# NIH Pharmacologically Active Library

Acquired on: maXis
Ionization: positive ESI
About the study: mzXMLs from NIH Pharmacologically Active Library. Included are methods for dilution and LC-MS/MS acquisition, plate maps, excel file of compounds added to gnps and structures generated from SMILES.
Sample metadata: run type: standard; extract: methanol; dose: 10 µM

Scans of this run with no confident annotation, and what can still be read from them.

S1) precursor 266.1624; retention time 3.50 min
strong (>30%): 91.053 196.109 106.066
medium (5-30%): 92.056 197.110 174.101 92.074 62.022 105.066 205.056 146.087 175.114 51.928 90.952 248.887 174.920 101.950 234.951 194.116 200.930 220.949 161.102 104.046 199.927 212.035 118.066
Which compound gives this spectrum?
[M+H]+ of C17H19N3; best candidate, uncertain: antazoline, c1ccc(CN(CC2=NCCN2)c2ccccc2)cc1. Estimated probability 0.61.
Peaks:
- 91.053 C7H7+ (C10H13N3 lost)
- 106.066 C7H8N+ (C10H12N2 lost)
- 118.066 C8H8N+ (C9H12N2 lost)
- 174.101 C10H12N3+ (C7H8 lost)
- 196.109 C14H14N+ (C3H6N2 lost)
Candidates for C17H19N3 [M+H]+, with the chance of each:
- antazoline, c1ccc(CN(CC2=NCCN2)c2ccccc2)cc1, p=61%
- not listed, p=39%

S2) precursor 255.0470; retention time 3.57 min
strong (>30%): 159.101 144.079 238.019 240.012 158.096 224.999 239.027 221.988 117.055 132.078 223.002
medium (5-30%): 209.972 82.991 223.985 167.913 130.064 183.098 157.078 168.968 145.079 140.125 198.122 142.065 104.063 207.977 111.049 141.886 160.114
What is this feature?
Tentative composition C11H16BrN2+. Some main peaks are unassigned, so the spectrum may be mixed.

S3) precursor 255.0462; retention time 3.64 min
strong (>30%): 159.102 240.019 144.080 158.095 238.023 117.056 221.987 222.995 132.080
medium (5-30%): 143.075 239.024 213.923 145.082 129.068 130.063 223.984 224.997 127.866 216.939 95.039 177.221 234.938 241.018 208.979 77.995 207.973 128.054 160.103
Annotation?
Tentative composition C11H16BrN2+. Some main peaks are unassigned, so the spectrum may be mixed.

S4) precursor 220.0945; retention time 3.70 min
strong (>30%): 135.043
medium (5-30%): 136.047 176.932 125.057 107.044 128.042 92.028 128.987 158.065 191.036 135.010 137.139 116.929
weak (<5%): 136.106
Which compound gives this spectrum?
Tentative composition C12H14NO3+. Some main peaks are unassigned, so the spectrum may be mixed.

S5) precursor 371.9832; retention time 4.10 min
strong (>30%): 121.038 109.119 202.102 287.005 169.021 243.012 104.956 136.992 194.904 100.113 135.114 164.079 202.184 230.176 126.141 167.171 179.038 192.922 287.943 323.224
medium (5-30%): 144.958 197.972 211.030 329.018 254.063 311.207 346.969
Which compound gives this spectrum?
[M+H]+ of C13H10ClN3O4S2; best candidate, uncertain: Lornoxicam, CN1C(C(=O)Nc2ccccn2)=C(O)c2sc(Cl)cc2S1(=O)=O.

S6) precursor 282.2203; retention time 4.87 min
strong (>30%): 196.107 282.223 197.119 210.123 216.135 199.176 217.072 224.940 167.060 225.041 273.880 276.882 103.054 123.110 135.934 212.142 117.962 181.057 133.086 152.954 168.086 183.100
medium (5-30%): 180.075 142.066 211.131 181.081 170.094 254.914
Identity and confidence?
Tentative composition C20H28N+. This scan alone may not settle the call. Some main peaks are unassigned, so the spectrum may be mixed.

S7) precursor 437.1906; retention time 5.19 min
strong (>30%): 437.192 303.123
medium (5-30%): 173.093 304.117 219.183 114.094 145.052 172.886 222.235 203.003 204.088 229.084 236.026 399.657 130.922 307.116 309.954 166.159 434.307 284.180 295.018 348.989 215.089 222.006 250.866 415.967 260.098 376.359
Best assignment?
Tentative composition C24H30NaO6+. This ion alone may not settle the call.

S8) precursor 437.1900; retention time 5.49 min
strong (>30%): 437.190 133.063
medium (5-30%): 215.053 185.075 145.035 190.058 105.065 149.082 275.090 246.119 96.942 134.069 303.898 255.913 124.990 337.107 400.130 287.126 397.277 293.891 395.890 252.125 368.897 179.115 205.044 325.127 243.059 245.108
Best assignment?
Tentative composition C24H30NaO6+. This ion alone may not settle the call. Some main peaks are unassigned, so the spectrum may be mixed.

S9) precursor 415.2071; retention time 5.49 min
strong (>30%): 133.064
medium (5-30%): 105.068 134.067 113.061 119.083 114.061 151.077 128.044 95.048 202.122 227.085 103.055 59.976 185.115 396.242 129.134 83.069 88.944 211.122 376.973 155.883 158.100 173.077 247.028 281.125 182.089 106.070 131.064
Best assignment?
Tentative composition C26H27N2O3+. This scan alone may not settle the call. Estimated probability 0.71.
Peaks:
- 95.048 C6H7O+
- 103.055 C8H7+
- 105.068 C8H9+
- 113.061 C6H9O2+
- 133.064 C9H9O+
- 185.115 C10H17O3+
- 202.122 C13H16NO+
- 211.122 C14H15N2+
- 227.085 C18H11+ (C8H16N2O3 lost)
- 281.125 C17H17N2O2+ (C9H10O lost)

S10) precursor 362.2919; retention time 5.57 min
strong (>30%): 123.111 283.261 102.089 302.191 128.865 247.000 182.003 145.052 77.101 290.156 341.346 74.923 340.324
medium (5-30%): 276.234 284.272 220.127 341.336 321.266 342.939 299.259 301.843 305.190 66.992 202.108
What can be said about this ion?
Tentative composition C19H40NO5+. This scan alone may not settle the call. Some main peaks are unassigned, so the spectrum may be mixed.

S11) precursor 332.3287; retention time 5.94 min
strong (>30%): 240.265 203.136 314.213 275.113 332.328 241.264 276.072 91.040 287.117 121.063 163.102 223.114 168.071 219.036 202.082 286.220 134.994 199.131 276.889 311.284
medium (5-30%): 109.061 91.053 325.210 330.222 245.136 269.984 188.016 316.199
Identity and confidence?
Tentative composition C23H42N+. This scan alone may not settle the call. Some main peaks are unassigned, so the spectrum may be mixed.

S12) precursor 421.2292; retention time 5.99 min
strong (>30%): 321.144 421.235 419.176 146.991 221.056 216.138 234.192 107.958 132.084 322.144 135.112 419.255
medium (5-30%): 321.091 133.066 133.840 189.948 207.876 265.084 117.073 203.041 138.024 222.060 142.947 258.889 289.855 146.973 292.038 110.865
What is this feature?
[M+Na]+ of C18H39O7P; best candidate, uncertain: Tri(butoxyethyl)phosphate, CCCCOCCOP(=O)(OCCOCCCC)OCCOCCCC. Some main peaks are unassigned, so the spectrum may be mixed.

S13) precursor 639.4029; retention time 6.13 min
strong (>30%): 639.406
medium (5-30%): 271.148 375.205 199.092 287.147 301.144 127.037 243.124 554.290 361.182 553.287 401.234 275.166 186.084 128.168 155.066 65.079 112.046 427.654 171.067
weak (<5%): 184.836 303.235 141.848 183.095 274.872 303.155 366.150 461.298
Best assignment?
[M+Na]+ of C33H60O10; best candidate, uncertain: Nonoxynol-9, CCCCCCCCCc1ccc(OCCOCCOCCOCCOCCOCCOCCOCCOCCO)cc1. Estimated probability 0.61.
Peaks:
- 127.037 C4H8NaO3+
- 155.066 C6H12NaO3+
- 171.067 C8H11O4+
- 199.092 C8H16NaO4+
- 243.124 C12H19O5+
- 275.166 C17H23O3+
- 401.234 C17H37O10+
- 639.406 C33H60NaO10+ (precursor)
Candidates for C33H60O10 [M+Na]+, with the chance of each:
- Nonoxynol-9, CCCCCCCCCc1ccc(OCCOCCOCCOCCOCCOCCOCCOCCOCCO)cc1, p=61%
- not listed, p=39%

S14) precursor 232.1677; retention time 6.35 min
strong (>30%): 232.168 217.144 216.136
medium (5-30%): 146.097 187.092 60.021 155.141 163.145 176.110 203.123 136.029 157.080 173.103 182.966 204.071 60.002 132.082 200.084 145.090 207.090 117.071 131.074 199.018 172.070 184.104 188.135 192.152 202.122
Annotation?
Tentative composition C15H22NO+. This scan alone may not settle the call.

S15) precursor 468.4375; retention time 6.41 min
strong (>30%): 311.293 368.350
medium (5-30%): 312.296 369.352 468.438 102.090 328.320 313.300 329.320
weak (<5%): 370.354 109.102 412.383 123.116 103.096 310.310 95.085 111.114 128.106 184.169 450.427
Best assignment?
[M+H]+ of C29H57NO3; a weak lead is CCCCCCCCCCCCCCCCCC(=O)OCCN1C(C)(C)CC(O)CC1(C)C or something close to it. Estimated probability 0.62.
Peaks:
- 102.090 C5H12NO+
- 109.102 C8H13+
- 123.116 C9H15+
- 311.293 C20H39O2+ (C9H19NO lost)
- 328.320 C20H42NO2+ (C9H16O lost)
- 368.350 C23H46NO2+ (C6H12O lost)
- 468.438 C29H58NO3+ (precursor)
Candidates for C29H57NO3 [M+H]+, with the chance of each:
- CCCCCCCCCCCCCCCCCC(=O)OCCN1C(C)(C)CC(O)CC1(C)C, p=62%
- not listed, p=38%

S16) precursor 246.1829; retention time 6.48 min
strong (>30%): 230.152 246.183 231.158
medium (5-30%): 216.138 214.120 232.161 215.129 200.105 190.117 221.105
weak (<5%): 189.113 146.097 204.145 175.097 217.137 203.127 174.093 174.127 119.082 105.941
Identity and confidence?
Ion C16H24NO+, likely [M+H]+ of C16H23NO; structure open. Estimated probability 0.71.
Peaks:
- 216.138 C14H18NO+ (C2H6 lost)
- 230.152 C15H20NO+ (CH4 lost)
- 246.183 C16H24NO+ (precursor)

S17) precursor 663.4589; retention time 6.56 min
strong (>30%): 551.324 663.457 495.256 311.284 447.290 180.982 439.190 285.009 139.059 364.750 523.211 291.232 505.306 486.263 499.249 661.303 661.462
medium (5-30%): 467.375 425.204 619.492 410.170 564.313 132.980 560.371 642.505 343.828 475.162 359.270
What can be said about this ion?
Tentative composition C42H64O4P+. This scan alone may not settle the call. Some main peaks are unassigned, so the spectrum may be mixed.

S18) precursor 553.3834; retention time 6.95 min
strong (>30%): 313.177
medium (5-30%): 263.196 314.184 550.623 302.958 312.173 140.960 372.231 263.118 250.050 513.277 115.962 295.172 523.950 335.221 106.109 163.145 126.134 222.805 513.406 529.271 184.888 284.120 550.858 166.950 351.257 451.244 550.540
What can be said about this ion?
Tentative composition C33H54NaO5+. This scan alone may not settle the call. Some main peaks are unassigned, so the spectrum may be mixed.

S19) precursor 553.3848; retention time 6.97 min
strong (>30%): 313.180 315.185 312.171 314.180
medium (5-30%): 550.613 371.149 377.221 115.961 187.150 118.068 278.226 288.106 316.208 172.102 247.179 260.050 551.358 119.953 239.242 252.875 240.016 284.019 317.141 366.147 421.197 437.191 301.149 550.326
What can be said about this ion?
Tentative composition C33H54NaO5+. This scan alone may not settle the call. Some main peaks are unassigned, so the spectrum may be mixed.
